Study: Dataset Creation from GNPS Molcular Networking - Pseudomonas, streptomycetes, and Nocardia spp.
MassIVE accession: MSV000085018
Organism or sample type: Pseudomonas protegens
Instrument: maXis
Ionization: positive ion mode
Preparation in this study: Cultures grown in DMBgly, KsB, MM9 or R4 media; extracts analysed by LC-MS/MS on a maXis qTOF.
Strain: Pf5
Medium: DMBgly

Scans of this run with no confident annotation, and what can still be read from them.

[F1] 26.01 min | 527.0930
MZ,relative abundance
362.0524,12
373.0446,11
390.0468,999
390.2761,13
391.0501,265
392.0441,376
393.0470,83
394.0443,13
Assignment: Ranked ion formulas (unconfirmed): C25H23N2O7S2+ (score 0.23, explains 96%).

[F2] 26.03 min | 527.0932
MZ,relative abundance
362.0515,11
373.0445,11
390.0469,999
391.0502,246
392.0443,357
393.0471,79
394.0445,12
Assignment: Ranked ion formulas (unconfirmed): C25H23N2O7S2+ (score 0.27, explains 100%).

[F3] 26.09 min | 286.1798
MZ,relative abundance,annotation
107.0854,179,C8H11+
190.0325,241,
191.0400,155,
198.0913,180,C13H12NO+ (loss of C5H12O)
210.0913,168,
226.1228,643,C15H16NO+ (loss of C3H8O)
242.1201,162,
268.1698,521,C18H22NO+ (loss of H2O)
270.0954,223,
286.1805,999,C18H24NO2+ (precursor)
Assignment: Likely formula C18H23NO2 ([M+H]+, ion C18H24NO2+). Confidence 0.86.

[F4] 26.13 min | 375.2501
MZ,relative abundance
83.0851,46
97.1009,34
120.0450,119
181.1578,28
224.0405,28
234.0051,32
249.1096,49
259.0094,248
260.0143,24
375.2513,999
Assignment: Fragments with one fitting formula: 97.1009 C7H13+, 83.0851 C6H11+.

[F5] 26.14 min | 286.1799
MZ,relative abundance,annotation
93.0697,195,C7H9+
107.0859,175,C8H11+
137.0059,244,
190.0328,346,
212.1065,191,C14H14NO+ (loss of C4H10O)
226.1227,999,C15H16NO+ (loss of C3H8O)
240.1399,184,
268.1704,553,C18H22NO+ (loss of H2O)
270.0959,310,
286.1804,981,C18H24NO2+ (precursor)
Assignment: Likely formula C18H23NO2 ([M+H]+, ion C18H24NO2+). Confidence 0.86.

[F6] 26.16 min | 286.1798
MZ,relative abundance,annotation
137.0057,266,
190.0327,345,
198.0910,182,C13H12NO+ (loss of C5H12O)
212.1073,330,C14H14NO+ (loss of C4H10O)
226.1225,613,C15H16NO+ (loss of C3H8O)
242.1175,186,C15H16NO2+ (loss of C3H8)
256.1333,215,C16H18NO2+ (loss of C2H6)
268.1699,564,C18H22NO+ (loss of H2O)
270.0950,361,
286.1805,999,C18H24NO2+ (precursor)
Assignment: Likely formula C18H23NO2 ([M+H]+, ion C18H24NO2+). Confidence 0.86.

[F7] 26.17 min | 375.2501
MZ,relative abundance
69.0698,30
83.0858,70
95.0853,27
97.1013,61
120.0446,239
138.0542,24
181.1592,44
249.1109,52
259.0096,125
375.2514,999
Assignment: Fragments with one fitting formula: 97.1013 C7H13+, 95.0853 C7H11+, 83.0858 C6H11+, 69.0698 C5H9+.

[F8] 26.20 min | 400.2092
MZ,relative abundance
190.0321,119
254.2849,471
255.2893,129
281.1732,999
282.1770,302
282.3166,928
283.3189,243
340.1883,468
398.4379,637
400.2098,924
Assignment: Neutral losses: C2H4O2 to 340.1883.

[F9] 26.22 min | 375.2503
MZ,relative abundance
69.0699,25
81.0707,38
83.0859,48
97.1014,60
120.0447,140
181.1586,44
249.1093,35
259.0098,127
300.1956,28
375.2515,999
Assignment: Fragments with one fitting formula: 97.1014 C7H13+, 83.0859 C6H11+, 69.0699 C5H9+.

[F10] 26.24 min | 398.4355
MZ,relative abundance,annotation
184.2066,51,C12H26N+
254.2846,514,C17H36N+
255.2885,84,
281.1725,57,
282.3163,999,C19H40N+
283.3196,225,
286.3122,46,
380.4253,88,C26H54N+ (loss of H2O)
381.4292,33,
398.4367,741,C26H56NO+ (precursor)
Assignment: Tentatively decyl-hydroxy-dioctylazanium, CCCCCCCCCC[N+](O)(CCCCCCCC)CCCCCCCC or a related isomer (C26H56NO, [M]+). Class: Organonitrogen compounds. Confidence 0.63.
Structure candidates for C26H56NO [M]+, most likely first: 0.63 decyl-hydroxy-dioctylazanium, CCCCCCCCCC[N+](O)(CCCCCCCC)CCCCCCCC | 0.37 something else

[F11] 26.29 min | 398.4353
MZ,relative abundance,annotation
156.1756,39,
184.2066,52,C12H26N+
254.2850,550,C17H36N+
255.2881,103,
258.2794,48,C16H36NO+
282.3162,999,C19H40N+
283.3197,218,
286.3114,76,C18H40NO+
380.4257,96,C26H54N+ (loss of H2O)
398.4365,829,C26H56NO+ (precursor)
Assignment: Tentatively decyl-hydroxy-dioctylazanium, CCCCCCCCCC[N+](O)(CCCCCCCC)CCCCCCCC or a related isomer (C26H56NO, [M]+). Confidence 0.63.
Structure candidates for C26H56NO [M]+, most likely first: 0.63 decyl-hydroxy-dioctylazanium, CCCCCCCCCC[N+](O)(CCCCCCCC)CCCCCCCC | 0.37 something else

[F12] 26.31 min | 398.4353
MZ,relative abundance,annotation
156.1750,50,C10H22N+
184.2062,46,C12H26N+
254.2847,544,C17H36N+
255.2887,94,
282.3163,999,C19H40N+
283.3199,236,
286.3109,64,C18H40NO+
380.4258,93,C26H54N+ (loss of H2O)
381.4302,41,
398.4365,814,C26H56NO+ (precursor)
Assignment: Tentatively decyl-hydroxy-dioctylazanium, CCCCCCCCCC[N+](O)(CCCCCCCC)CCCCCCCC or a related isomer (C26H56NO, [M]+). Class: Organonitrogen compounds. Confidence 0.63.
Structure candidates for C26H56NO [M]+, most likely first: 0.63 decyl-hydroxy-dioctylazanium, CCCCCCCCCC[N+](O)(CCCCCCCC)CCCCCCCC | 0.37 something else

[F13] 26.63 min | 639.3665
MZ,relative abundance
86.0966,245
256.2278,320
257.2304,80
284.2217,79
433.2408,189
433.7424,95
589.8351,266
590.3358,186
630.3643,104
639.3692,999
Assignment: Fragments with one fitting formula: 86.0966 C5H12N+. Possible markers: 86.0966 (leucine or isoleucine immonium).

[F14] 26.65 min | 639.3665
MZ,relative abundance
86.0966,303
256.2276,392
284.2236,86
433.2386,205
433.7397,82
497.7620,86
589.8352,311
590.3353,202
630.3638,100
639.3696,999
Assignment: Fragments with one fitting formula: 86.0966 C5H12N+. Possible markers: 86.0966 (leucine or isoleucine immonium).

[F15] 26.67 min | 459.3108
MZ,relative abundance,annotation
111.0418,25,
197.1155,35,
213.1105,33,
241.1415,313,C11H22NaO4+
242.1452,29,
290.1163,255,
291.1241,999,C11H24NaO5S+
292.1271,123,
293.1215,53,
459.3124,349,C23H48NaO5S+ (precursor)
Assignment: Likely formula C23H48O5S ([M+Na]+, ion C23H48NaO5S+). Confidence 0.72.
Structure candidates for C23H48O5S [M+Na]+, most likely first: 0.16 CCCCCCCCCCCCS(=O)CCOCCOCCOCCOCCC (in silico) | 0.84 something else
